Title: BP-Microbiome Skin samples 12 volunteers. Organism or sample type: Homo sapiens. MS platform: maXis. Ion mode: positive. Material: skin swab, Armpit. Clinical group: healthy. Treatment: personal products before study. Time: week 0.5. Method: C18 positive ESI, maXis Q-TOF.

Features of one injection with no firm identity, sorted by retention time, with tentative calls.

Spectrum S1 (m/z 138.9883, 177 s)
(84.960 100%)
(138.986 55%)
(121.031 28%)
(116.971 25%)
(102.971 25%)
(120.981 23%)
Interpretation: Likely inorganic or metal-containing ion.

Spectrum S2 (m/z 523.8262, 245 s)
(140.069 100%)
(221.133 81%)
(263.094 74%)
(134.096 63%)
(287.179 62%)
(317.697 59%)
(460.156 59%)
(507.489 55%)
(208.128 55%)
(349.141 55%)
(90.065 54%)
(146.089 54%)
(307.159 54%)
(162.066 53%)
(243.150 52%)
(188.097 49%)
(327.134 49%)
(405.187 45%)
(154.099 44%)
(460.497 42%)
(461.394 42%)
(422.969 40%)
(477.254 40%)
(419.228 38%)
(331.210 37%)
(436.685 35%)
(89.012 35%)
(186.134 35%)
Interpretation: Low-mass fragments fit 134.096 C9H12N+. Formula: undetermined. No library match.

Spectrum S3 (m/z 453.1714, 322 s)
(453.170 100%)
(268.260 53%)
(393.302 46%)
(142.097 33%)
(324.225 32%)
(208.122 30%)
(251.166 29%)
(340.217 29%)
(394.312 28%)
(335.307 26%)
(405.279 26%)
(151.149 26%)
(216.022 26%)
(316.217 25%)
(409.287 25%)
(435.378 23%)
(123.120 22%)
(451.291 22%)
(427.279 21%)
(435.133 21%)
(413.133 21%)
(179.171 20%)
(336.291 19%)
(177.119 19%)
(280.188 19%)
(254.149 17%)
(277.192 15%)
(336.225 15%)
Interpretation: Ion formula probably C24H30KO6+. This ion alone may not settle the call. Some main peaks are unassigned, so the spectrum may be mixed.

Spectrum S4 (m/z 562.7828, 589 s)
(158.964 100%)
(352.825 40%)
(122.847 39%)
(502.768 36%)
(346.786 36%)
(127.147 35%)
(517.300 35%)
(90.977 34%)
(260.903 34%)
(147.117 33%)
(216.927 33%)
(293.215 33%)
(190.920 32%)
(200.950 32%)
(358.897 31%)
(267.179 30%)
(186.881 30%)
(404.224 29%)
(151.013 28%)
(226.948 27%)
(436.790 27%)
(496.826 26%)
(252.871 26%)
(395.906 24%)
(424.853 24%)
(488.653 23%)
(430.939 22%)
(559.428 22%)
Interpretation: Low-mass fragments fit 147.117 C11H15+, 127.147 C9H19+. Formula: undetermined. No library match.
